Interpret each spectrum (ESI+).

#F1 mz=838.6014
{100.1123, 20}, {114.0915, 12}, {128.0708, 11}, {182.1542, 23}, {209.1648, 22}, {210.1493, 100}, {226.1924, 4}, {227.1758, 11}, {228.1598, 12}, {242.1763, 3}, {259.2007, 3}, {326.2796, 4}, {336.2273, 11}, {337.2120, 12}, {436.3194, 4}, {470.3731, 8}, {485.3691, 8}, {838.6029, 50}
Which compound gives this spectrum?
Low-mass fragments fit 128.0708 C6H10NO2+, 114.0915 C6H12NO+, 100.1123 C6H14N+. No confident formula. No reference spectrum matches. RT 5.9 min.

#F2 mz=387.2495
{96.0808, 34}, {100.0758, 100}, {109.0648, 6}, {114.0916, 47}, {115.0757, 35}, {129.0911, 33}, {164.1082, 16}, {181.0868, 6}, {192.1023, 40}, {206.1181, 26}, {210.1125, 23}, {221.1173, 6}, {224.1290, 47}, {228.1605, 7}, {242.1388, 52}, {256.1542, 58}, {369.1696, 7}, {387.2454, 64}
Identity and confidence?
Candidate ion formulas, none certain: C19H35N2O6+ (86% of fragment height). If right, neutral C19H34N2O6, [M+H]+. Assuming C19H35N2O6+: fragment formulas: 256.1542 C13H22NO4+, 242.1388 C12H20NO4+, 228.1605 C12H22NO3+, 224.1290 C12H18NO3+, 210.1125 C11H16NO3+, 206.1181 C12H16NO2+, 192.1023 C11H14NO2+, 181.0868 C10H13O3+, 164.1082 C10H14NO+, 129.0911 C7H13O2+, 115.0757 C6H11O2+, 114.0916 C6H12NO+, 109.0648 C7H9O+, 100.0758 C5H10NO+, 96.0808 C6H10N+. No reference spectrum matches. RT 6.0 min.

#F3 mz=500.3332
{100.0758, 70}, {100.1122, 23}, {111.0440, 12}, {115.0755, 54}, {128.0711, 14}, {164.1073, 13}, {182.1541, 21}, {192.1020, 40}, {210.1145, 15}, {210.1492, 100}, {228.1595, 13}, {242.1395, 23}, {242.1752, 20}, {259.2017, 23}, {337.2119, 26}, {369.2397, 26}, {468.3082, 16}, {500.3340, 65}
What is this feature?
Likely formula C25H45N3O7 ([M+H]+, ion C25H46N3O7+). RT 6.2 min.
Peaks: 100.0758 C5H10NO+; 100.1122 C6H14N+; 111.0440 C6H7O2+; 115.0755 C6H11O2+; 128.0711 C6H10NO2+; 164.1073 C10H14NO+; 182.1541 C11H20NO+; 192.1020 C11H14NO2+; 210.1145 C14H14N2+•; 210.1492 C12H20NO2+; 228.1595 C12H22NO3+; 242.1395 C12H20NO4+; 242.1752 C13H24NO3+; 259.2017 C13H27N2O3+; 337.2119 C18H29N2O4+; 369.2397 C19H33N2O5+; 468.3082 C24H42N3O6+ (CH4O lost); 500.3340 C25H46N3O7+ (precursor)

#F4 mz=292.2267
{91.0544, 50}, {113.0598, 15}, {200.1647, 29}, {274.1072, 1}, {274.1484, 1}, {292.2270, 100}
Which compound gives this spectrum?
Ion formula probably C18H30NO2+. RT 6.3 min.
Peaks: 91.0544 C7H7+; 113.0598 C6H9O2+; 200.1647 C11H22NO2+ (C7H8 lost); 292.2270 C18H30NO2+ (precursor)

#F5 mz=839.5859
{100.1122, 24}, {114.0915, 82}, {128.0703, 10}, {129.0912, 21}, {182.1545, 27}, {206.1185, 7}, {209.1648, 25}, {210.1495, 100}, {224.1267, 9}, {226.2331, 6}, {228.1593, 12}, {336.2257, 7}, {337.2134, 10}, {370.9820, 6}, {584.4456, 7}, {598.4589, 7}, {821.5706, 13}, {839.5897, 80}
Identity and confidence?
Low-mass fragments fit 129.0912 C7H13O2+, 128.0703 C6H10NO2+, 114.0915 C6H12NO+, 100.1122 C6H14N+. No confident formula. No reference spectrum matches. RT 6.4 min.

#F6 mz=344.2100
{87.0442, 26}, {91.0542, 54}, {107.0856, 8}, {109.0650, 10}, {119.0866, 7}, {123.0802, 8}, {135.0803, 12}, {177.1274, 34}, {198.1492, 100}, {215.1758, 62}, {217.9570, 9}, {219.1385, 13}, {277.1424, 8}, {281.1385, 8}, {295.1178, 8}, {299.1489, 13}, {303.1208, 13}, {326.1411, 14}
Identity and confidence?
Low-mass fragments fit 135.0803 C9H11O+, 123.0802 C8H11O+, 109.0650 C7H9O+, 107.0856 C8H11+, 91.0542 C7H7+, 87.0442 C4H7O2+. Often a marker: 91.0542 (benzyl or tropylium); isomers are possible. No confident formula. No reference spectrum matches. RT 6.4 min.

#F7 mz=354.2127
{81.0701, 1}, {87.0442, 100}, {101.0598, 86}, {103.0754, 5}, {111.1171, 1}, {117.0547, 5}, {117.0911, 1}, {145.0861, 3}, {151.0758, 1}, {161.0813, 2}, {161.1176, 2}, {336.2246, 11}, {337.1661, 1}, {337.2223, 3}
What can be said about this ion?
Ion formula probably C15H32NO8+. This spectrum alone may not be enough to confirm it. RT 6.4 min.
Peaks: 87.0442 C4H7O2+; 101.0598 C5H9O2+; 103.0754 C5H11O2+; 117.0547 C5H9O3+

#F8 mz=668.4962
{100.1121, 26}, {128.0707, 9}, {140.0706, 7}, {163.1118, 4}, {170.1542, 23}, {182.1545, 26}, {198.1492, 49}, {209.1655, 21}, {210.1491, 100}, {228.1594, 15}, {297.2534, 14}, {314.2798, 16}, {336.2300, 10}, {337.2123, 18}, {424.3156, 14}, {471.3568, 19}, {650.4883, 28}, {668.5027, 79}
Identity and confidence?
Low-mass fragments fit 170.1542 C10H20NO+, 140.0706 C7H10NO2+, 128.0707 C6H10NO2+, 100.1121 C6H14N+. No confident formula. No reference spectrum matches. RT 6.7 min.

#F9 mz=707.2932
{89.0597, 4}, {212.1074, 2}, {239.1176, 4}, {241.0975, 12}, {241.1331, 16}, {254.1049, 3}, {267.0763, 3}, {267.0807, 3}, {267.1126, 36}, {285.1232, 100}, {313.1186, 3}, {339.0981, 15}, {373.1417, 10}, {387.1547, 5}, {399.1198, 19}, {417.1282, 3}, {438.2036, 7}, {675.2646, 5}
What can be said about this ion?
Ion formula probably C36H43N4O11+. RT 6.8 min.
Peaks: 239.1176 C15H15N2O+; 241.0975 C14H13N2O2+; 241.1331 C15H17N2O+; 267.1126 C16H15N2O2+; 285.1232 C16H17N2O3+; 339.0981 C18H15N2O5+; 373.1417 C22H19N3O3+•; 387.1547 C20H23N2O6+; 399.1198 C20H19N2O7+; 438.2036 C24H28N3O5+; 675.2646 C35H39N4O10+ (CH4O lost)

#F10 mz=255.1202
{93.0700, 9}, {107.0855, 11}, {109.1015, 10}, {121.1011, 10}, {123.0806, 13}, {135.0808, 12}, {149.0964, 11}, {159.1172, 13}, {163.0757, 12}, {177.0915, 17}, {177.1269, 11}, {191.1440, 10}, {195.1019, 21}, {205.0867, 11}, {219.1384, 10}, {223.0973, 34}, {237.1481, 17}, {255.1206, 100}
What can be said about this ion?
Low-mass fragments fit 109.1015 C8H13+, 93.0700 C7H9+. No confident formula. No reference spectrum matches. RT 6.8 min.

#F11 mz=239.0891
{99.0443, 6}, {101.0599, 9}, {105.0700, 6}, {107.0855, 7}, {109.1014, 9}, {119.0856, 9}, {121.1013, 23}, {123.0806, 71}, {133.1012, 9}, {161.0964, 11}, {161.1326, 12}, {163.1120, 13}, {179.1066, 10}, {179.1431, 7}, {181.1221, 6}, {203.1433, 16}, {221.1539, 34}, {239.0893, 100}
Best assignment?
Ion formula probably C10H16NaO5+. This spectrum alone may not be enough to confirm it. RT 6.8 min.
Peaks: 99.0443 C5H7O2+; 101.0599 C5H9O2+; 105.0700 C8H9+; 107.0855 C8H11+; 109.1014 C8H13+; 119.0856 C9H11+; 121.1013 C9H13+; 123.0806 C8H11O+; 239.0893 C10H16NaO5+ (precursor)

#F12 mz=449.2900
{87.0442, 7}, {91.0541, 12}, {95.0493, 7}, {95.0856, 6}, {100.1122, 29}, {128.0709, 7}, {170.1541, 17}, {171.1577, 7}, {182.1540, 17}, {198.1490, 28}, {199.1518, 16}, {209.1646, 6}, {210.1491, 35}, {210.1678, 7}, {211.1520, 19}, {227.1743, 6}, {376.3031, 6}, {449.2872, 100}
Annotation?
Low-mass fragments fit 170.1541 C10H20NO+, 128.0709 C6H10NO2+, 100.1122 C6H14N+, 95.0856 C7H11+, 95.0493 C6H7O+, 91.0541 C7H7+, 87.0442 C4H7O2+. Often a marker: 91.0541 (benzyl or tropylium); isomers are possible. No confident formula. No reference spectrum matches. RT 6.9 min.

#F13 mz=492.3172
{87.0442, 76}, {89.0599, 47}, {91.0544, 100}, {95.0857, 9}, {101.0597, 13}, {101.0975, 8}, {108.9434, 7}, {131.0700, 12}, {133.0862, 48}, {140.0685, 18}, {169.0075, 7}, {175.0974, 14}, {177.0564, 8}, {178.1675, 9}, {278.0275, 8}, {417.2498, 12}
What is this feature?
Candidate ion formulas, none certain: C24H46NO9+ (65% of fragment height). Assuming C24H46NO9+: fragment formulas: 417.2498 C21H37O8+, 175.0974 C8H15O4+, 133.0862 C6H13O3+, 131.0700 C6H11O3+, 101.0597 C5H9O2+, 95.0857 C7H11+, 91.0544 C7H7+, 89.0599 C4H9O2+, 87.0442 C4H7O2+. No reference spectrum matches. RT 7.2 min.

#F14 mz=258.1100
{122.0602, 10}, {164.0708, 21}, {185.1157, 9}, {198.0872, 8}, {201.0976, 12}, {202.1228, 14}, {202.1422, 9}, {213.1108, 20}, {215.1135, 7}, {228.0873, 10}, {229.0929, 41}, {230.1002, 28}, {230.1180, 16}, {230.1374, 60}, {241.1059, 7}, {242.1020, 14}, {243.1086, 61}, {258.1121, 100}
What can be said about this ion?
Low-mass fragments fit 122.0602 C7H8NO+. No confident formula. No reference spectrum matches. RT 7.3 min.

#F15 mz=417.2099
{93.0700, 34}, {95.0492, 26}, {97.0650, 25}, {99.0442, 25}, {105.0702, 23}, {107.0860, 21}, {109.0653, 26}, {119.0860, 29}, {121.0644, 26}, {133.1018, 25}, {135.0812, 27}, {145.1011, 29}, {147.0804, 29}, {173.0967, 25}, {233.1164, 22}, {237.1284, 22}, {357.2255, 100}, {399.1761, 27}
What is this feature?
Low-mass fragments fit 145.1011 C11H13+, 135.0812 C9H11O+, 133.1018 C10H13+, 119.0860 C9H11+, 109.0653 C7H9O+, 107.0860 C8H11+, 105.0702 C8H9+, 99.0442 C5H7O2+, 97.0650 C6H9O+, 95.0492 C6H7O+, 93.0700 C7H9+. Candidate ion formulas, none certain: C24H33O4S+ (91% of fragment height). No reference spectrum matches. RT 7.3 min.

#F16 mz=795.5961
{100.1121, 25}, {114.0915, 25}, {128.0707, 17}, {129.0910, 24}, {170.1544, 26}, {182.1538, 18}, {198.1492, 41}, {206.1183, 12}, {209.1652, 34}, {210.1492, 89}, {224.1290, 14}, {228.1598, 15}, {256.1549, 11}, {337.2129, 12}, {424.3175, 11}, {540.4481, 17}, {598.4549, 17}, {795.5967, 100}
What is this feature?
Low-mass fragments fit 170.1544 C10H20NO+, 129.0910 C7H13O2+, 128.0707 C6H10NO2+, 114.0915 C6H12NO+, 100.1121 C6H14N+. No confident formula. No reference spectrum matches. RT 7.5 min.

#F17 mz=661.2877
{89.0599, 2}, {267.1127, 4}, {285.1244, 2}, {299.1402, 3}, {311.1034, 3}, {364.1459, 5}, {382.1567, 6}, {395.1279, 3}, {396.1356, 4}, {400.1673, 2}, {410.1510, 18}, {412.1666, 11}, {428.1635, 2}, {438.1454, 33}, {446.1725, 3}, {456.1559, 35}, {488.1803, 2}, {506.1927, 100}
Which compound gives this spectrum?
Candidate ion formulas, none certain: C35H41N4O9+ (100% of fragment height). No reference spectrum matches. RT 7.7 min.

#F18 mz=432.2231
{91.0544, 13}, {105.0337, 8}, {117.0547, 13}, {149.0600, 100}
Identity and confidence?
Ion formula probably C20H34NO9+. RT 7.9 min.
Peaks: 91.0544 C7H7+; 105.0337 C7H5O+; 117.0547 C5H9O3+; 149.0600 C9H9O2+

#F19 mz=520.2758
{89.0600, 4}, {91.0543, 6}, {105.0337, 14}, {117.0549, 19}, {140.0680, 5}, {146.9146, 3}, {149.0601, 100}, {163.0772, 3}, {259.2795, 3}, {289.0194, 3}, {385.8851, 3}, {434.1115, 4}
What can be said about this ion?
Ion formula probably C24H42NO11+. RT 8.0 min.
Peaks: 91.0543 C7H7+; 105.0337 C7H5O+; 117.0549 C5H9O3+; 149.0601 C9H9O2+

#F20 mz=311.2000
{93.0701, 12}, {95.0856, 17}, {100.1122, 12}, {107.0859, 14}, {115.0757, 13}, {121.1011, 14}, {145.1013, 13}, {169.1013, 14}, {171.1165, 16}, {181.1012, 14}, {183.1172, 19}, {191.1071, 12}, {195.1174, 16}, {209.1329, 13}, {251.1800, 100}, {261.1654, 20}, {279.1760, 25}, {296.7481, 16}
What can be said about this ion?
Ion formula probably C21H27O2+. This ion alone may not settle the call. RT 8.2 min.
Peaks: 93.0701 C7H9+; 95.0856 C7H11+; 107.0859 C8H11+; 115.0757 C6H11O2+; 121.1011 C9H13+; 145.1013 C11H13+; 169.1013 C13H13+; 171.1165 C13H15+; 181.1012 C14H13+; 183.1172 C14H15+; 191.1071 C12H15O2+; 195.1174 C15H15+; 209.1329 C16H17+; 251.1800 C19H23+ (C2H4O2 lost)

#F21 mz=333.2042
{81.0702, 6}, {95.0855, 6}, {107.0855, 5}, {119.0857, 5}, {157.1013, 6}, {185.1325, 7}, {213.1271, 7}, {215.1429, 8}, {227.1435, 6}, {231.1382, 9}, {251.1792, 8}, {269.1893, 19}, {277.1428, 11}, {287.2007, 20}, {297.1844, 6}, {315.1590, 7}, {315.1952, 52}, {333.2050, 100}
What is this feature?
Mass differences fit C4H8 to 277.1428, CH2O2 + H2O to 269.1893. Low-mass fragments fit 157.1013 C12H13+, 119.0857 C9H11+, 107.0855 C8H11+, 95.0855 C7H11+, 81.0702 C6H9+. No confident formula. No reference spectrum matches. RT 8.3 min.

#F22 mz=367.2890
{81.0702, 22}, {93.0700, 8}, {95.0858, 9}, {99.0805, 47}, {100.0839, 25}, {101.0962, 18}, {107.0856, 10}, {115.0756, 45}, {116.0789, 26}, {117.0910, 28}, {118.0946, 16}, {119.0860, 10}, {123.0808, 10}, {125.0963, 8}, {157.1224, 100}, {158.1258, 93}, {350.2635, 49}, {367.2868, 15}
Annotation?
Ion formula probably C18H40NO6+. The selected precursor is its M+1 isotope peak. RT 8.4 min.

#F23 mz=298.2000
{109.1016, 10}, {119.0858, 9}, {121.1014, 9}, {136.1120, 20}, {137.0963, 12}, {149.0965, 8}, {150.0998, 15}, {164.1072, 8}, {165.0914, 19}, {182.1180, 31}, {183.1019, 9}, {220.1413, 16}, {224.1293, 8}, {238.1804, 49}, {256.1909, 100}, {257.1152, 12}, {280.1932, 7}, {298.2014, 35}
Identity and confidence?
Ion formula probably C16H28NO4+. RT 8.5 min.
Peaks: 109.1016 C8H13+; 119.0858 C9H11+; 121.1014 C9H13+; 136.1120 C9H14N+; 137.0963 C9H13O+; 149.0965 C10H13O+; 164.1072 C10H14NO+; 165.0914 C10H13O2+; 182.1180 C10H16NO2+; 183.1019 C10H15O3+; 224.1293 C12H18NO3+ (C4H10O lost); 238.1804 C14H24NO2+ (C2H4O2 lost); 256.1909 C14H26NO3+ (C2H2O lost); 298.2014 C16H28NO4+ (precursor)

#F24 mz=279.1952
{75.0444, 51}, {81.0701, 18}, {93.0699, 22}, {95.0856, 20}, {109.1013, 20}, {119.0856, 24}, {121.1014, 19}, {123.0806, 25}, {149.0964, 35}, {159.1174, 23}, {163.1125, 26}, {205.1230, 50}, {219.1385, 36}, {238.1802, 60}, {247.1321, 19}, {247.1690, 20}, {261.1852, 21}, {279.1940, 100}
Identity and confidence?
Mass differences fit H2O to 261.1852, CH4O to 247.1690. Low-mass fragments fit 163.1125 C11H15O+, 159.1174 C12H15+, 149.0964 C10H13O+, 123.0806 C8H11O+, 121.1014 C9H13+, 119.0856 C9H11+, 109.1013 C8H13+, 95.0856 C7H11+, 93.0699 C7H9+, 81.0701 C6H9+, 75.0444 C3H7O2+. No confident formula. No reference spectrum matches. RT 8.5 min.

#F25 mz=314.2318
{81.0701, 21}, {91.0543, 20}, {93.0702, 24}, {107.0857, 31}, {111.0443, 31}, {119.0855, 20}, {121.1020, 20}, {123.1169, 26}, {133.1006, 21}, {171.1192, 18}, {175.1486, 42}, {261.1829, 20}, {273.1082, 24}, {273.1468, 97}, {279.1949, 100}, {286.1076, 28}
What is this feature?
Mass differences fit H2O + NH3 to 279.1949. Low-mass fragments fit 123.1169 C9H15+, 111.0443 C6H7O2+, 107.0857 C8H11+, 93.0702 C7H9+, 91.0543 C7H7+, 81.0701 C6H9+. Often a marker: 91.0543 (benzyl or tropylium); isomers are possible. No confident formula. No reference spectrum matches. RT 8.6 min.

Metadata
Organism or sample type: Pseudo-nitzschia subpacifica
Instrument: Q-Exactive
Extract: filtered (DOM)
Material: culture dissolved organic matter
Project: Pseudonitzschia Metabolomes
